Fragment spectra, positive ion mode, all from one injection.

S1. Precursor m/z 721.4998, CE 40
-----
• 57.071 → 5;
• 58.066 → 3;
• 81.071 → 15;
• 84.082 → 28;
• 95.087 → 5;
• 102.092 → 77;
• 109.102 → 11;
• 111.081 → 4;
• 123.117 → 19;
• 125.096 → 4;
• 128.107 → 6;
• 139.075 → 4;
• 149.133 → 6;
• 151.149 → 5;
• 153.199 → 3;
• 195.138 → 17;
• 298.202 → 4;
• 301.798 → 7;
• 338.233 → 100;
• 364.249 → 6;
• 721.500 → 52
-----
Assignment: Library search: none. No formula scored well. Low-mass fragments fit 149.133 C11H17+, 128.107 C7H14NO+, 123.117 C9H15+, 109.102 C8H13+, 102.092 C5H12NO+, 84.082 C5H10N+, 81.071 C6H9+. Retention 0.8 min.

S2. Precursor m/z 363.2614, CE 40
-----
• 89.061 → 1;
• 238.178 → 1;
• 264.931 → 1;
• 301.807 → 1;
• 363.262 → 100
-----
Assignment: Composition C19H36N2NaO3+; not identified further. Another ion of the same compound would help confirm this. Retention 0.8 min.

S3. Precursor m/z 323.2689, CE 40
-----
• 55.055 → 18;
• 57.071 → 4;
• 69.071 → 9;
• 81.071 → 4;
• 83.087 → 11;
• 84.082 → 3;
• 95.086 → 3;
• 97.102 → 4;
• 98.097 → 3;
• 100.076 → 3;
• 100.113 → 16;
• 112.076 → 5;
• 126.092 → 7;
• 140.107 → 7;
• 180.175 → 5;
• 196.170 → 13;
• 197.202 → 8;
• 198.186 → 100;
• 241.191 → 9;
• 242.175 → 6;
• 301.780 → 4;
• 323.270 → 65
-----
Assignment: Tentatively CUDA (internal standard), O=C(O)CCCCCCCCCCCNC(=O)NC1CCCCC1 or a related isomer (C19H36N2O3, [M+H-H2O]+). Retention 0.8 min.
Chance of each structure for C19H36N2O3 [M+H-H2O]+: CUDA (internal standard), O=C(O)CCCCCCCCCCCNC(=O)NC1CCCCC1, p=0.66 | something else, p=0.34
Peak assignments: 55.055 = C4H7+ | 69.071 = C5H9+ | 81.071 = C6H9+ | 83.087 = C6H11+ | 97.102 = C7H13+ | 100.113 = C6H14N+ | 112.076 = C6H10NO+ | 126.092 = C7H12NO+ | 140.107 = C8H14NO+ | 180.175 = C12H22N+ | 196.170 = C12H22NO+ | 197.202 = C12H25N2+ | 198.186 = C12H24NO+ | 323.270 = C19H35N2O2+ (precursor)

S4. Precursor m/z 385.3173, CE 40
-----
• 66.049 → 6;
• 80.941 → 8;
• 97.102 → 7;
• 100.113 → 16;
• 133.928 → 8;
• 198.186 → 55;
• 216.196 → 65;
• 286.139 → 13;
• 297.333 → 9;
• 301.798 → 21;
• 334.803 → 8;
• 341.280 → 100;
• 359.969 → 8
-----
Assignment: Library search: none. No formula scored well. Low-mass fragments fit 100.113 C6H14N+, 97.102 C7H13+. Retention 0.8 min.

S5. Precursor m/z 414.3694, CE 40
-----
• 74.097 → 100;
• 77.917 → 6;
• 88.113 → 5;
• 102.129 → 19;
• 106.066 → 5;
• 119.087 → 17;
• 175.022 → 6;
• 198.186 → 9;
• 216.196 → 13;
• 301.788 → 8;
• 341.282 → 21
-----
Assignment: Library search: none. Ranked ion formulas (unconfirmed): C23H48N3O3+ (score 0.78, explains 66%). If right, neutral C23H47N3O3, [M+H]+. Under C23H48N3O3+: fragment formulas: 341.282 C19H37N2O3+, 198.186 C12H24NO+, 119.087 C9H11+, 106.066 C7H8N+, 102.129 C6H16N+, 88.113 C5H14N+, 74.097 C4H12N+. Retention 0.8 min.

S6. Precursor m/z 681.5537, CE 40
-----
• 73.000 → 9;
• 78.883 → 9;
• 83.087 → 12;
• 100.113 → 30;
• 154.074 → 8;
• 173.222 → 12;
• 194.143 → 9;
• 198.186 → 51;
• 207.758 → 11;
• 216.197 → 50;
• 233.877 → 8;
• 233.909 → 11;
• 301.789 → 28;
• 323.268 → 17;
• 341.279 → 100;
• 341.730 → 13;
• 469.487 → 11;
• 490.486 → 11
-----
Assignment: Possibly a dimer of the ion at 341.279. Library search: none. No formula scored well. Low-mass fragments fit 100.113 C6H14N+, 83.087 C6H11+. Retention 0.8 min.

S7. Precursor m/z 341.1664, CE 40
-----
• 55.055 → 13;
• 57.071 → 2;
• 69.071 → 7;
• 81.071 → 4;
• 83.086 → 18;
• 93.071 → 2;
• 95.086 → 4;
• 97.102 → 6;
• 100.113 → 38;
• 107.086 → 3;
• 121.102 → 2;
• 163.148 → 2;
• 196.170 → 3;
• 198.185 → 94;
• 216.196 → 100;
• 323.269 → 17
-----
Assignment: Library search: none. No formula scored well. Low-mass fragments fit 100.113 C6H14N+, 97.102 C7H13+, 83.086 C6H11+, 69.071 C5H9+, 55.055 C4H7+. The spectrum may be mixed. Retention 0.8 min.

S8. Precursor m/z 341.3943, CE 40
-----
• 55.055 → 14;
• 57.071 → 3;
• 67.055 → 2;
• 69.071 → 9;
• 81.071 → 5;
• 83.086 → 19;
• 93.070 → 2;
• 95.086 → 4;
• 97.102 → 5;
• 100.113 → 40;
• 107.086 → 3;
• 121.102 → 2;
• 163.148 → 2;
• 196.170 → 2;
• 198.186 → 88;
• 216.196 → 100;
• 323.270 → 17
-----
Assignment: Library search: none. No formula scored well. Low-mass fragments fit 100.113 C6H14N+, 97.102 C7H13+, 83.086 C6H11+, 69.071 C5H9+. The spectrum may be mixed. Retention 0.8 min.

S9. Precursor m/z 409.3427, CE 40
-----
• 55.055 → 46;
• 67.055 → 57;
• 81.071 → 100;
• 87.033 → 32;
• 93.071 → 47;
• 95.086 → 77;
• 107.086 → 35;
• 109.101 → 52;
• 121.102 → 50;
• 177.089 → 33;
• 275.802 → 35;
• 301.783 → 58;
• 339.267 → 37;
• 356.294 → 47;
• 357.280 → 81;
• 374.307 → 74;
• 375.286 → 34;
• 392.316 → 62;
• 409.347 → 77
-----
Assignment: Best ion formula, uncertain: C24H45N2O3+. Retention 0.8 min.
Peak assignments: 55.055 = C4H7+ | 67.055 = C5H7+ | 81.071 = C6H9+ | 93.071 = C7H9+ | 95.086 = C7H11+ | 107.086 = C8H11+ | 109.101 = C8H13+ | 121.102 = C9H13+ | 339.267 = C19H35N2O3+ (C5H10 lost) | 374.307 = C24H40NO2+ (H2O + NH3 lost) | 409.347 = C24H45N2O3+ (precursor)

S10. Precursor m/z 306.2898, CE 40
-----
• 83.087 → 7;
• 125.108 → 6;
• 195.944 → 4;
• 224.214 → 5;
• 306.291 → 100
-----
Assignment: [M+H]+ of C19H35N3; best candidate, uncertain: 1,2,3-tricyclohexylguanidine, C1CCC(N=C(NC2CCCCC2)NC2CCCCC2)CC1. Retention 0.8 min.
Chance of each structure for C19H35N3 [M+H]+: 1,2,3-tricyclohexylguanidine, C1CCC(N=C(NC2CCCCC2)NC2CCCCC2)CC1, p=0.69 | something else, p=0.31
Peak assignments: 83.087 = C6H11+ | 125.108 = C7H13N2+ | 224.214 = C13H26N3+ (C6H10 lost) | 306.291 = C19H36N3+ (precursor)

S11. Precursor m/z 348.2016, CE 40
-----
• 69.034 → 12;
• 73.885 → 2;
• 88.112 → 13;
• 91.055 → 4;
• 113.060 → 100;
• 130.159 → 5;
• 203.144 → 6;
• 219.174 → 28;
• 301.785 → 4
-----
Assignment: C16H30NO7+; most likely C16H26O7 as [M+NH4]+. No structure assigned. Retention 0.8 min.
Chance of each structure for C16H26O7 [M+NH4]+: Tetraethylene glycol dimethacrylate, C=C(C)C(=O)OCCOCCOCCOCCOC(=O)C(=C)C, p=0.47 | C=C(C)C(=O)OCCOCC(OCC)OCCOC(=O)C(=C)C, p=0.04 | something else, p=0.49
Peak assignments: 69.034 = C4H5O+ | 113.060 = C6H9O2+ | 203.144 = C14H19O+

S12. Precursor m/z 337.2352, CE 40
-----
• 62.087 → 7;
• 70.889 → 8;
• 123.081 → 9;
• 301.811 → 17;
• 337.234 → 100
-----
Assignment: Best ion formula, uncertain: C18H34NaO4+. Another ion of the same compound would help confirm this. The spectrum may be mixed. Retention 0.8 min.

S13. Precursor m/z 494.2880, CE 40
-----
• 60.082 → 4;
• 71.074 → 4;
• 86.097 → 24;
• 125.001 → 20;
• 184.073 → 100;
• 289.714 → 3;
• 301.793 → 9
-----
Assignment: C23H45NO8P+; most likely C23H44NO8P as [M+H]+. No structure assigned. Retention 0.8 min.
Peak assignments: 60.082 = C3H10N+ | 86.097 = C5H12N+ | 125.001 = C2H6O4P+ | 184.073 = C5H15NO4P+

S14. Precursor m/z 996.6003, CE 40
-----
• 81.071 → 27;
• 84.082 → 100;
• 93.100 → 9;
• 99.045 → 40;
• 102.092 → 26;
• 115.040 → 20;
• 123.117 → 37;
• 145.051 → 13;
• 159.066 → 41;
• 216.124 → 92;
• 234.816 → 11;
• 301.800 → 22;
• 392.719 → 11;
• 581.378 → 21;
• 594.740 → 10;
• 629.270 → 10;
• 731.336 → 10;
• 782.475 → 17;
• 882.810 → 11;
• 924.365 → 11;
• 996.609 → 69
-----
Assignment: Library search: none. No formula scored well. Low-mass fragments fit 145.051 C6H9O4+, 123.117 C9H15+, 115.040 C5H7O3+, 102.092 C5H12NO+, 99.045 C5H7O2+, 84.082 C5H10N+, 81.071 C6H9+. Retention 0.8 min.

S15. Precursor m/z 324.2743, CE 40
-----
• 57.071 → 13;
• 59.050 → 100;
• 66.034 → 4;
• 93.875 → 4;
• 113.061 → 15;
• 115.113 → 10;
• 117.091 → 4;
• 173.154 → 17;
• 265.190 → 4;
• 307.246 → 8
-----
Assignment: C16H38NO5+; most likely C16H34O5 as [M+NH4]+. No structure assigned. Retention 0.8 min.
Chance of each structure for C16H34O5 [M+NH4]+: CCCCOCC(C)OCC(C)OCC(C)OCC(C)O, p=0.30 | 3-[3-[3-(3-butoxypropoxy)propoxy]propoxy]propan-1-ol, CCCCOCCCOCCCOCCCOCCCO, p=0.21 | 2-[2-[2-(2-butoxypropoxy)propoxy]propoxy]propan-1-ol, CCCCOC(C)COC(C)COC(C)COC(C)CO, p=0.07 | something else, p=0.42
Peak assignments: 57.071 = C4H9+ | 59.050 = C3H7O+ | 113.061 = C6H9O2+ | 115.113 = C7H15O+ | 173.154 = C10H21O2+

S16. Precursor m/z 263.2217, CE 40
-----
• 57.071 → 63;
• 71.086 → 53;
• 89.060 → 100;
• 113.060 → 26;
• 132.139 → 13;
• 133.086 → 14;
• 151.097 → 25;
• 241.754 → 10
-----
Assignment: [M+H]+ of C14H30O4; best candidate, uncertain: 2-[2-(2-octoxyethoxy)ethoxy]ethanol, CCCCCCCCOCCOCCOCCO. Class: Organooxygen compounds. Retention 0.9 min.
Chance of each structure for C14H30O4 [M+H]+: 2-[2-(2-octoxyethoxy)ethoxy]ethanol, CCCCCCCCOCCOCCOCCO, p=0.57 | 2-[2-[2-(2-ethylhexoxy)ethoxy]ethoxy]ethanol, CCCCC(CC)COCCOCCOCCO, p=0.04 | something else, p=0.39
Peak assignments: 57.071 = C4H9+ | 71.086 = C5H11+ | 113.060 = C6H9O2+ | 151.097 = C6H15O4+

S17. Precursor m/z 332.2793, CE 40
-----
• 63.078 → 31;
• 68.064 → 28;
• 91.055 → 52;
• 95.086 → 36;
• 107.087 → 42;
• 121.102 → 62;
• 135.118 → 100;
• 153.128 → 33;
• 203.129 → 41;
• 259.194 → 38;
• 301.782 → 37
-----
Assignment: Best ion formula, uncertain: C18H38NO4+. Retention 0.9 min.
Chance of each structure for C18H34O4 [M+NH4]+: 3-butanoyloxytetradecanoic acid, CCCCCCCCCCCC(CC(=O)O)OC(=O)CCC, p=0.22 | 3-acetyloxyhexadecanoic acid, CCCCCCCCCCCCCC(CC(=O)O)OC(C)=O, p=0.13 | 3-pentanoyloxytridecanoic acid, CCCCCCCCCCC(CC(=O)O)OC(=O)CCCC, p=0.07 | 8-butanoyloxytetradecanoic acid, CCCCCCC(CCCCCCC(=O)O)OC(=O)CCC, p=0.06 | something else, p=0.52
Peak assignments: 91.055 = C7H7+ | 95.086 = C7H11+ | 107.087 = C8H11+ | 121.102 = C9H13+ | 135.118 = C10H15+ | 153.128 = C10H17O+ | 203.129 = C10H19O4+

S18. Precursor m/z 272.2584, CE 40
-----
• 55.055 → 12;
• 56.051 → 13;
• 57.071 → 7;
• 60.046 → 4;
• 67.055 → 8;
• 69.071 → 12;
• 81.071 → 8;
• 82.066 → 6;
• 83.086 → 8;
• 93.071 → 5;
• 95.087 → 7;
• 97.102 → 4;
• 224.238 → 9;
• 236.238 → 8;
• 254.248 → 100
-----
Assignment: C16H34NO2+; most likely C16H33NO2 as [M+H]+. No structure assigned. Retention 0.9 min.

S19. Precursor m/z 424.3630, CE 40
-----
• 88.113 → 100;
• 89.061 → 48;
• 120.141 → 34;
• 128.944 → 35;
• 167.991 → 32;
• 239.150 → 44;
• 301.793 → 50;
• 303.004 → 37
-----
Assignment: Composition C22H50NO6+; not identified further. This scan alone may not settle the call. Retention 0.9 min.
Peak assignments: 239.150 = C10H23O6+

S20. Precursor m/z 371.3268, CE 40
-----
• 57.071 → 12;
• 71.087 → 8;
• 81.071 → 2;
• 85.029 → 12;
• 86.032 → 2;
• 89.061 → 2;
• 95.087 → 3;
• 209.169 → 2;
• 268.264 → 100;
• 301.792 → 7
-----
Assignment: Composition C21H43N2O3+; not identified further. This scan alone may not settle the call. Retention 0.9 min.

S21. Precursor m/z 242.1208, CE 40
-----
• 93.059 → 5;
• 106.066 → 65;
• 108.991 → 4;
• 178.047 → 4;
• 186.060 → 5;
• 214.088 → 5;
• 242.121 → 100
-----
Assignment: C12H20NO2S+; most likely C12H19NO2S as [M+H]+. No structure assigned. This scan alone may not settle the call. Retention 0.9 min.
Peak assignments: 106.066 = C7H8N+ | 186.060 = C8H12NO2S+ (C4H8 lost) | 242.121 = C12H20NO2S+ (precursor)

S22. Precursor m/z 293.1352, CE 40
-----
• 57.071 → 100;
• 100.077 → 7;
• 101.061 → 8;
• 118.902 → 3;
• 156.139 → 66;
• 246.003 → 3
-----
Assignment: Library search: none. No formula scored well. Low-mass fragments fit 101.061 C5H9O2+, 100.077 C5H10NO+. Retention 0.9 min.

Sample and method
Sample origin: Homo sapiens
MS platform: Thermo Q Exactive HF hybrid Orbitrap
Time: 4 days
Material: A549 cells
Strain: A549
Treatment: mock infection (DMEM only)
Dataset: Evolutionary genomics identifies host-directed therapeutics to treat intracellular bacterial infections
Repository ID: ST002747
